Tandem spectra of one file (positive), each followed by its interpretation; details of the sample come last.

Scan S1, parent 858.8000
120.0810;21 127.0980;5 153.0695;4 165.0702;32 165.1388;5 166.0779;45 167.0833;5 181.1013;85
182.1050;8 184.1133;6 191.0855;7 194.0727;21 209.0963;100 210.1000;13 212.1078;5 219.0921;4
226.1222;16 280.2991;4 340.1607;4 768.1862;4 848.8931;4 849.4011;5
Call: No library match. No formula scored well. Low-mass fragments fit 127.0980 C5H11N4+, 120.0810 C8H10N+. Commonly read as 120.0810 (phenylalanine immonium), though other structures fit. RT 726 s.

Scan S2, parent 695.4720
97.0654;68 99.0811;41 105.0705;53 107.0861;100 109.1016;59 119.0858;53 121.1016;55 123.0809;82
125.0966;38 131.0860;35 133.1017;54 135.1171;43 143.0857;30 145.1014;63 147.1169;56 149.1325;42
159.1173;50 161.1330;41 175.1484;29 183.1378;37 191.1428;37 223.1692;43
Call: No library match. Candidate ion formulas, none certain: C39H67O10+ 0.83. If right, neutral C39H66O10, [M+H]+. Under C39H67O10+: fragment formulas: 147.1169 C11H15+, 145.1014 C11H13+, 123.0809 C8H11O+, 109.1016 C8H13+, 107.0861 C8H11+, 97.0654 C6H9O+. RT 734 s.

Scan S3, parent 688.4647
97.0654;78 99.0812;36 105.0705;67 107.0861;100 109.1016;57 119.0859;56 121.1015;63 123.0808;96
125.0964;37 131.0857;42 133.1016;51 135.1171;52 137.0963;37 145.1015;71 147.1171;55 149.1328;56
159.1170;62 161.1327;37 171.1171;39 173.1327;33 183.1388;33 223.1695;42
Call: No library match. Candidate ion formulas, none certain: C36H66NO11+ 0.20. Low-mass fragments fit 123.0808 C8H11O+, 107.0861 C8H11+, 97.0654 C6H9O+. RT 741 s.

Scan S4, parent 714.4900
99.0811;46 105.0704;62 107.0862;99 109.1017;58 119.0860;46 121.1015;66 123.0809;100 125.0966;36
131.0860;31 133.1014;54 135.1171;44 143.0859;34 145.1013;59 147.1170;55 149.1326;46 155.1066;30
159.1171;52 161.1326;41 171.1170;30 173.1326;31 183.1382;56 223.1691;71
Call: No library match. Candidate ion formulas, none certain: C37H68N3O10+ 0.36. Low-mass fragments fit 123.0809 C8H11O+, 107.0862 C8H11+, 105.0704 C8H9+. RT 746 s.

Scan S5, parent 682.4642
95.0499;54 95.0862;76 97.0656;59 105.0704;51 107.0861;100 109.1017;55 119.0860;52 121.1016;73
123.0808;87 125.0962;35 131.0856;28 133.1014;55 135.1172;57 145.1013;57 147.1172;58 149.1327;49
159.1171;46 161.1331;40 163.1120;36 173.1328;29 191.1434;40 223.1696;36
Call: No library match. No formula scored well. Low-mass fragments fit 123.0808 C8H11O+, 107.0861 C8H11+, 95.0862 C7H11+. RT 748 s.

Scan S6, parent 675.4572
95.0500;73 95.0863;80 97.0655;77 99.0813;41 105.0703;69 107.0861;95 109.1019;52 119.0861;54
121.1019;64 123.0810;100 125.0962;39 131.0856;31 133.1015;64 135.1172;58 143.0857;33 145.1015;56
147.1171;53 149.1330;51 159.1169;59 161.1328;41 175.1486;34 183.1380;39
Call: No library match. Candidate ion formulas, none certain: C38H63N2O8+ 0.34. Low-mass fragments fit 123.0810 C8H11O+, 107.0861 C8H11+, 95.0863 C7H11+. RT 750 s.

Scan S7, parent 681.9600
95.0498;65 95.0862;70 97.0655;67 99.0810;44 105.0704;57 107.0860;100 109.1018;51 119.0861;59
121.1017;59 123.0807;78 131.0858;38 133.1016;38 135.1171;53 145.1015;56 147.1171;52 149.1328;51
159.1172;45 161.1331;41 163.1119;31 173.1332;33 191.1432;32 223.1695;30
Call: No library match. No formula scored well. Low-mass fragments fit 123.0807 C8H11O+, 107.0860 C8H11+, 95.0862 C7H11+. RT 751 s.

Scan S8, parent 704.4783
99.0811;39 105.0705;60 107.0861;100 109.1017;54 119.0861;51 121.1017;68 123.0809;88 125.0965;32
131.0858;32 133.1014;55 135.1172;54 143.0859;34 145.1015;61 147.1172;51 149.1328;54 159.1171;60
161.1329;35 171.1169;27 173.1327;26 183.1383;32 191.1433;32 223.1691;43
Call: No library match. Candidate ion formulas, none certain: C33H70NO14+ 0.34. Low-mass fragments fit 145.1015 C11H13+, 123.0809 C8H11O+, 107.0861 C8H11+. RT 753 s.

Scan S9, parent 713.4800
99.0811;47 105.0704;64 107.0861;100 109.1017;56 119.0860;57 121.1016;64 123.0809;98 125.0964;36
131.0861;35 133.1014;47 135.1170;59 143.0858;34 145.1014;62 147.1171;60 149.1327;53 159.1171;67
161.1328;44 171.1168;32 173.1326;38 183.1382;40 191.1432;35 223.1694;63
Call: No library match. Candidate ion formulas, none certain: C34H69N2O13+ 0.23; C39H69O11+ 0.09. Low-mass fragments fit 159.1171 C12H15+, 123.0809 C8H11O+, 107.0861 C8H11+. RT 754 s.

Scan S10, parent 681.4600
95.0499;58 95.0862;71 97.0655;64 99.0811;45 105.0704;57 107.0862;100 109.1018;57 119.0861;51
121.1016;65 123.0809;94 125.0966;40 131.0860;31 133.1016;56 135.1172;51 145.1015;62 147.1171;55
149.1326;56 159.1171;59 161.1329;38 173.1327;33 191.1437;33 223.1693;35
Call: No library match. Candidate ion formulas, none certain: C37H66N2O7P+ 0.20. Low-mass fragments fit 123.0809 C8H11O+, 107.0862 C8H11+, 95.0862 C7H11+. RT 754 s.

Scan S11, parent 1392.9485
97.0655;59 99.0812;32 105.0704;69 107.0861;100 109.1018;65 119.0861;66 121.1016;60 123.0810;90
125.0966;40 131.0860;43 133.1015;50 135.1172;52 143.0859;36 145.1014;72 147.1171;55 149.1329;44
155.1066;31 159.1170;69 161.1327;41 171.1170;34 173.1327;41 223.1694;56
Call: Fragments: 145.1014 C11H13+, 123.0810 C8H11O+, 107.0861 C8H11+. C77H134NO20+; most likely C77H130O20 as [M+NH4]+. No structure assigned. Confidence 0.75. RT 756 s.

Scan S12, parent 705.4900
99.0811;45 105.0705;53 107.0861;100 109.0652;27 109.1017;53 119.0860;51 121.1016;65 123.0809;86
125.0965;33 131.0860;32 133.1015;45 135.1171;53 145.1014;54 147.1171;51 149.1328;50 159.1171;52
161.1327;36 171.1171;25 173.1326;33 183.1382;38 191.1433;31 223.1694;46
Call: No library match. Candidate ion formulas, none certain: C36H69N2O11+ 0.13. Low-mass fragments fit 145.1014 C11H13+, 123.0809 C8H11O+, 107.0861 C8H11+. RT 761 s.

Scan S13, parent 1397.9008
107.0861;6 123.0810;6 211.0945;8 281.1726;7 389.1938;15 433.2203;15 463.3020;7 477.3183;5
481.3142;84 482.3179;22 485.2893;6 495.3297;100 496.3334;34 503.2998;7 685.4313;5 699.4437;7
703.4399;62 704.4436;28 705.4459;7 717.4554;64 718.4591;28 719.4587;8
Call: Fragments: 503.2998 C27H44NaO7+, 463.3020 C34H39O+, 433.2203 C22H34NaO7+, 389.1938 C20H30NaO6+, 281.1726 C14H26NaO4+, 211.0945 C9H16NaO4+. Tentatively swinholide B, COC1CC(C)OC(CCC(C)C(O)C(C)C2OC(=O)C=CC(C)=CCC(O)CC3C=CCC(CC(OC)C(C)C(O)CC(O)C(C)C(C(C)C(O)C(C)CCC4CC(OC)CC(C)O4)OC(=O)C=CC(C)=CCC(O)CC4C=CCC(CC(OC)CC(O)CC(O)C2C)O4)O3)C1 or a related isomer (C77H130O20, [M+Na]+). Confidence 0.51. RT 762 s.

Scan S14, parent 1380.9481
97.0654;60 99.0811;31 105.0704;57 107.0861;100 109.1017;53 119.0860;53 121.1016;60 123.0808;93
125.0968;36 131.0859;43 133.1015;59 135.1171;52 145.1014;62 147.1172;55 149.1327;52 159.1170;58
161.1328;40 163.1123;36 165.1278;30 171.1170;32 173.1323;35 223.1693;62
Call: Peaks explained: 223.1693 C14H23O2+, 145.1014 C11H13+, 133.1015 C10H13+, 123.0808 C8H11O+, 107.0861 C8H11+, 97.0654 C6H9O+. C76H134NO20+; most likely C76H130O20 as [M+NH4]+. No structure assigned. Confidence 0.75. RT 762 s.

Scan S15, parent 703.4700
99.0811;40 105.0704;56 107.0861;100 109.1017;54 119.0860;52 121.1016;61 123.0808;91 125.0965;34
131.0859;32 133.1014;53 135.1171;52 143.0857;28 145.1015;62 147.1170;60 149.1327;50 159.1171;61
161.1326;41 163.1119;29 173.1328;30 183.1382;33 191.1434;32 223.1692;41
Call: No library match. Candidate ion formulas, none certain: C41H68O7P+ 0.53. If right, neutral C41H67O7P, [M+H]+. Under C41H68O7P+: fragments: 159.1171 C12H15+, 145.1015 C11H13+, 123.0808 C8H11O+, 107.0861 C8H11+. RT 764 s.

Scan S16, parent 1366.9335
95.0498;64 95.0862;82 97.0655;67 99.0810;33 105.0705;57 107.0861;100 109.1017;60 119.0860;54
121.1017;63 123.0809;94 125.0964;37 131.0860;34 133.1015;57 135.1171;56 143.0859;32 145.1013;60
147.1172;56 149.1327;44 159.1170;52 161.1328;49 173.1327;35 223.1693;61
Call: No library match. No formula scored well. Low-mass fragments fit 123.0809 C8H11O+, 107.0861 C8H11+, 95.0862 C7H11+. RT 771 s.

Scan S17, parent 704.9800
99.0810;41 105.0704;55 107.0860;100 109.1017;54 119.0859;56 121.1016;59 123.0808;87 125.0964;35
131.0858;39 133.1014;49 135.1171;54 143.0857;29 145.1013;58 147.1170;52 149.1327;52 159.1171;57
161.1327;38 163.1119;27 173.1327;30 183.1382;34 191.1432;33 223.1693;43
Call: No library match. No formula scored well. Low-mass fragments fit 145.1013 C11H13+, 123.0808 C8H11O+, 107.0860 C8H11+. RT 775 s.

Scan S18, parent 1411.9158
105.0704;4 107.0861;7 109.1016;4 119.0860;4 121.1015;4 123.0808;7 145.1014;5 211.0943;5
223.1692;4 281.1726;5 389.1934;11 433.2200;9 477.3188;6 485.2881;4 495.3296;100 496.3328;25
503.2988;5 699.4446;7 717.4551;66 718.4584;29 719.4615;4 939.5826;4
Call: Fragment formulas: 433.2200 C22H34NaO7+, 389.1934 C20H30NaO6+. Best ion formula, uncertain: C78H132NaO20+. RT 779 s.

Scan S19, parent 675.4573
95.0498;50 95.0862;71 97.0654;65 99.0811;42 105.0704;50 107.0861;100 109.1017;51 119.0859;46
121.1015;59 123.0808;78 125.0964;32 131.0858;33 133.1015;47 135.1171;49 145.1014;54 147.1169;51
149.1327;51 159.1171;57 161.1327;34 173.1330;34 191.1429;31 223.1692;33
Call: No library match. Candidate ion formulas, none certain: C38H63N2O8+ 0.34. Low-mass fragments fit 123.0808 C8H11O+, 107.0861 C8H11+, 95.0862 C7H11+. RT 781 s.

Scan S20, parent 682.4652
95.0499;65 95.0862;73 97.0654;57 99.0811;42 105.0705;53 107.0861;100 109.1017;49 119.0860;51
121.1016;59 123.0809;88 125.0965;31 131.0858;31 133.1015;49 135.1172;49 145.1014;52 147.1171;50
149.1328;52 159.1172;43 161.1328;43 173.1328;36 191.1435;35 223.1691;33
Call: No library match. Candidate ion formulas, none certain: C36H64N3O9+ 0.13. Low-mass fragments fit 123.0809 C8H11O+, 107.0861 C8H11+, 95.0862 C7H11+. RT 782 s.

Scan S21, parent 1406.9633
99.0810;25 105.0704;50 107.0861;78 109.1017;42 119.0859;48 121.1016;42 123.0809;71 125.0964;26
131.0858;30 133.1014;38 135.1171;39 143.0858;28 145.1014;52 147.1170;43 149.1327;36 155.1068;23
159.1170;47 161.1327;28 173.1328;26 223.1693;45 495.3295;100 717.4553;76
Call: Assigned ions: 495.3295 C35H43O2+, 145.1014 C11H13+, 123.0809 C8H11O+, 107.0861 C8H11+. Tentatively COC1CC(C)OC(CCC(C)C2OC(=O)C=CC(C)=CCC(O)CC3C=CCC(CC(OC)C(C)C(O)CC(O)C(C)C(O)C(C)C(C(C)CCC4CC(OC)CC(C)O4)OC(=O)C=CC(C)=CCC(O)CC4C=CCC(CC(OC)C(C)C(O)CC(O)C(C)C(O)C2C)O4)O3)C1 or a related isomer (C78H132O20, [M+NH4]+). Confidence 0.51. RT 782 s.

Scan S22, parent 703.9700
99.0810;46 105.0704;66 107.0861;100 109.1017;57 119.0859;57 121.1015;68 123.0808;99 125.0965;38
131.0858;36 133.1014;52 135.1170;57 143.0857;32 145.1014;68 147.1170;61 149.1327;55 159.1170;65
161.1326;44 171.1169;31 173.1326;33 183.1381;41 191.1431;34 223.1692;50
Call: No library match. No formula scored well. Low-mass fragments fit 145.1014 C11H13+, 123.0808 C8H11O+, 107.0861 C8H11+. RT 783 s.

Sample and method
Organism or sample type: Theonella swinhoei
Acquired on: Q Exactive
Preparation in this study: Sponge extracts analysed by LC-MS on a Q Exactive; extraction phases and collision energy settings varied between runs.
Extract: 3-phase extraction
Data set: Theonella swinhoei (white chemotype)
